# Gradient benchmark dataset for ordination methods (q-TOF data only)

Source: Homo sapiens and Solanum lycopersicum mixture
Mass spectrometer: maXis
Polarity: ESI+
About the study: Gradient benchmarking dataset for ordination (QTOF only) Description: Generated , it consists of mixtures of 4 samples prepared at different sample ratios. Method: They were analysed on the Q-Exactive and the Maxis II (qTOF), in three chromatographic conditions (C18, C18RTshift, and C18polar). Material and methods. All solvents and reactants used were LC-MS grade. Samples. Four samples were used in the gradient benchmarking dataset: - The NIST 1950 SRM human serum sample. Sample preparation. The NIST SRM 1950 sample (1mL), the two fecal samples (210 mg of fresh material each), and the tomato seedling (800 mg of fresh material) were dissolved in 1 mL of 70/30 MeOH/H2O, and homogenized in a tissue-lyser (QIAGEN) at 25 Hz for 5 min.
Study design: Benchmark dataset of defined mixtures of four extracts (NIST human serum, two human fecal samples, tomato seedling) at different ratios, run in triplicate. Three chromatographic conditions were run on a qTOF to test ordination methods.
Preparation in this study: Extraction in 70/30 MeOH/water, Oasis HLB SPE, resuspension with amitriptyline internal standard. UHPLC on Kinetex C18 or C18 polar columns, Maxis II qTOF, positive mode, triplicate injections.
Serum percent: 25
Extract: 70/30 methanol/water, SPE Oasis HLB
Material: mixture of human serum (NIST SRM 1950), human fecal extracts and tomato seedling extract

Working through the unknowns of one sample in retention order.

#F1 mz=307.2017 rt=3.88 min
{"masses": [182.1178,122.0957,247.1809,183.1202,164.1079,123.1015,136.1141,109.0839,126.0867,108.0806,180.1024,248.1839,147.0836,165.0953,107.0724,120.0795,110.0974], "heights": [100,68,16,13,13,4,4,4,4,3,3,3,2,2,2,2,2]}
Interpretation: Tentative composition C17H27N2O3+.
Peaks:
- 247.1809: C15H23N2O+
- 182.1178: C10H16NO2+
- 122.0957: C8H12N+

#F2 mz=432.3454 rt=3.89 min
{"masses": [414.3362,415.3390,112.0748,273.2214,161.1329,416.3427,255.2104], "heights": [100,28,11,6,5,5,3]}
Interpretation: Tentatively CC1CNC2C(C)C3C(CC4C5CCC6CC(O)CCC6(C)C5CCC43C)OC2(O)C1 or a related isomer (C27H45NO3, [M+H]+).
Peaks:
- 414.3362: C27H44NO2+
- 273.2214: C19H29O+
- 161.1329: C12H17+
- 112.0748: C6H10NO+
Ranked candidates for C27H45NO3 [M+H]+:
- 0.24 CC1CNC2C(C)C3C(CC4C5CCC6CC(O)CCC6(C)C5CCC43C)OC2(O)C1
- 0.06 CC1CNC2(CC1O)OC1CC3C4CCC5CC(O)CCC5(C)C4CCC3(C)C1C2C
- 0.03 Peimine, CC1CCC2N(C1)CC1C3CC4C(CC(O)C5CC(O)CCC54C)C3CCC1C2(C)O
- 0.67 other

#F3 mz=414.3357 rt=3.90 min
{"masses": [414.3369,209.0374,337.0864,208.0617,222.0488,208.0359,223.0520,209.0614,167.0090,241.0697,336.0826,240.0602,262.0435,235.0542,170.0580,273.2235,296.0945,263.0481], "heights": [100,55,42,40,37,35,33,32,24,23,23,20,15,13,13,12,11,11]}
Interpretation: Tentative composition C27H44NO2+. This scan alone may not settle the call. Some main peaks are unassigned, so the spectrum may be mixed.

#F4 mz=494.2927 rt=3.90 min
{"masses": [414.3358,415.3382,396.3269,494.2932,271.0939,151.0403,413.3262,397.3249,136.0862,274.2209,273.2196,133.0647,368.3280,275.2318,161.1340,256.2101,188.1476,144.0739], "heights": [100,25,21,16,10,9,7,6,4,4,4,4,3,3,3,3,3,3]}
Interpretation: C27H44NO5S+; most likely C27H43NO5S as [M+H]+. No structure assigned.
Peaks:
- 494.2932: C27H44NO5S+ (precursor)
- 414.3358: C27H44NO2+
- 396.3269: C27H42NO+
- 273.2196: C19H29O+

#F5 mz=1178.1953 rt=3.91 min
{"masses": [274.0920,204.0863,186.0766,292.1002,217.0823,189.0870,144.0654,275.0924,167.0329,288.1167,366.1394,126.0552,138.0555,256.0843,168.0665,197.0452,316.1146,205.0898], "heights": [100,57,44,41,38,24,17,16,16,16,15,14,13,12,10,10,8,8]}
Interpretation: Low-mass fragments fit 144.0654 C6H10NO3+, 138.0555 C7H8NO2+, 126.0552 C6H8NO2+. No formula scored well. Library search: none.

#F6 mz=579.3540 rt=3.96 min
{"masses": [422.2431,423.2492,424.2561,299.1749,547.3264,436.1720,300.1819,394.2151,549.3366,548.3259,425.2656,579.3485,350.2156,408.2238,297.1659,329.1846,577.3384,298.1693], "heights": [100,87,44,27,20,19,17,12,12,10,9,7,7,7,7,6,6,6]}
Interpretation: Tentative composition C33H47N4O5+.
Peaks:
- 579.3485: C33H47N4O5+ (precursor)
- 547.3264: C32H43N4O4+
- 423.2492: C25H33N3O3+•
- 422.2431: C25H32N3O3+
- 394.2151: C25H30O4+•
- 329.1846: C19H25N2O3+
- 300.1819: C18H24N2O2+•
- 299.1749: C18H23N2O2+

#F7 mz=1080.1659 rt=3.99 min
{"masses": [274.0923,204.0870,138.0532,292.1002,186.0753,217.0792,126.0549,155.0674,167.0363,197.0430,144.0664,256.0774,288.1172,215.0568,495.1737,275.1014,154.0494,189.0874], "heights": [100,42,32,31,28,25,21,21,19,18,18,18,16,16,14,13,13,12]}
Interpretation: Low-mass fragments fit 126.0549 C6H8NO2+. No formula scored well. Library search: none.

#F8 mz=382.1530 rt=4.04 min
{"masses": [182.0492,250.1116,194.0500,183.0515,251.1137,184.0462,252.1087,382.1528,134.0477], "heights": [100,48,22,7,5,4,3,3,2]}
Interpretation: [M+H]+ of C16H23N5O4S, probably CSc1nc(NCC=C(C)C)c2ncn(C3OC(CO)C(O)C3O)c2n1.
Peaks:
- 382.1528: C16H24N5O4S+ (precursor)
- 250.1116: C11H16N5S+ (*n1cnc2c(NCC=C(C)C)nc(SC)nc21)
- 194.0500: C7H8N5S+
- 184.0462: C5H6N5O3+
- 182.0492: C6H8N5S+
Ranked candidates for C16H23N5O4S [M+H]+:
- 0.74 CSc1nc(NCC=C(C)C)c2ncn(C3OC(CO)C(O)C3O)c2n1
- 0.26 other

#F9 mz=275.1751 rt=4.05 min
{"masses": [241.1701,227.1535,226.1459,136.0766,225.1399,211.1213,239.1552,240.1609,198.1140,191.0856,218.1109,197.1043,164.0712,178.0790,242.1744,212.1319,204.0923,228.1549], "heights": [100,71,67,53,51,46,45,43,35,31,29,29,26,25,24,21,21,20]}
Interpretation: Neutral losses: 2 H2O to 239.1552. Formula candidates: C16H23N2O2+ 0.12. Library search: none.

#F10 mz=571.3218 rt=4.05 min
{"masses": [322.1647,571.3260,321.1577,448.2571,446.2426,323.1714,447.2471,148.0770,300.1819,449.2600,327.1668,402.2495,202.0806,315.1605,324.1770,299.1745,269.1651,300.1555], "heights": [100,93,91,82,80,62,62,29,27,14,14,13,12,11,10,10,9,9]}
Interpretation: Tentative composition C32H44N4NaO4+.
Peaks:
- 571.3260: C32H44N4NaO4+ (precursor)
- 447.2471: C25H34N3NaO3+•
- 402.2495: C24H33N3NaO+
- 327.1668: C17H24N2NaO3+
- 321.1577: C18H22N2NaO2+
- 315.1605: C20H19N4+
- 299.1745: C18H23N2O2+
- 269.1651: C17H21N2O+
- 202.0806: C5H13N3NaO4+

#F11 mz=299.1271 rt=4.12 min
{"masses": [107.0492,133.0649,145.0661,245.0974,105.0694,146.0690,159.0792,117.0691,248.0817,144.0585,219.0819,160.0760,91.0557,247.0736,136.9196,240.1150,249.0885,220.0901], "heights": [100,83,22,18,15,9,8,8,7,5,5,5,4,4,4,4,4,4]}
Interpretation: Tentative composition C18H19O4+. This scan alone may not settle the call.
Peaks:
- 133.0649: C9H9O+
- 117.0691: C9H9+
- 107.0492: C7H7O+
- 105.0694: C8H9+

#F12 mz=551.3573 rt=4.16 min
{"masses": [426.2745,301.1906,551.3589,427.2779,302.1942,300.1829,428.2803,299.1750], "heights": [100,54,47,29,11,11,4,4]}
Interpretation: Tentative composition C32H47N4O4+.
Peaks:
- 551.3589: C32H47N4O4+ (precursor)
- 426.2745: C25H36N3O3+
- 301.1906: C18H25N2O2+
- 300.1829: C18H24N2O2+•

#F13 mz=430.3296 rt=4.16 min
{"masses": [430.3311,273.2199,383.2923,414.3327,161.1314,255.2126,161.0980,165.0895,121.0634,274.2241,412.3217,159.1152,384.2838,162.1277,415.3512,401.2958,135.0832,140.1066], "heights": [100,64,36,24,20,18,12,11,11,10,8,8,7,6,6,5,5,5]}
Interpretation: C27H44NO3+; most likely C27H43NO3 as [M+H]+. No structure assigned. This scan alone may not settle the call.
Peaks:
- 430.3311: C27H44NO3+ (precursor)
- 412.3217: C27H42NO2+
- 383.2923: C26H39O2+
- 273.2199: C19H29O+
- 162.1277: C11H16N+
- 161.1314: C12H17+
- 140.1066: C8H14NO+
Ranked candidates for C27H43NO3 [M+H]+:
- 0.09 CC1CNC2C(C)C3C(CC4C5CCC6CC(=O)CCC6(C)C5CCC43C)OC2(O)C1 (in silico)
- 0.03 CC1CNC2C(C)C3CCC4C5CCC6CC(O)CCC6(C)C5CC4(C)C3OC23OC13
- 0.03 CC1CNC2(OC3CC4C5CCC6CC(=O)CCC6(C)C5CCC4(C)C3C2C)C(O)C1 (in silico)
- 0.85 other

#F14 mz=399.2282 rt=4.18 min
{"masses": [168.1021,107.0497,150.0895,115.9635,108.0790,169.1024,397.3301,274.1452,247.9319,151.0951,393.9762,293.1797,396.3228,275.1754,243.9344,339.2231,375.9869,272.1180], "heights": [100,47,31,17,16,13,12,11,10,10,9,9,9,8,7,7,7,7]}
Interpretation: C23H31N2O4+; most likely C23H30N2O4 as [M+H]+. No structure assigned. This scan alone may not settle the call.
Peaks:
- 275.1754: C16H23N2O2+
- 168.1021: C9H14NO2+
- 107.0497: C7H7O+

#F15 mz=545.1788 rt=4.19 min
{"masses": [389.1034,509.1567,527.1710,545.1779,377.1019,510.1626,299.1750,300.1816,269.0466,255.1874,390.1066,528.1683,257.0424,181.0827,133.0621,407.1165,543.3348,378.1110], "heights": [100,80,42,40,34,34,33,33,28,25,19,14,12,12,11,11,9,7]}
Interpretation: Neutral losses: H2O to 527.1710. No formula scored well. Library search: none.
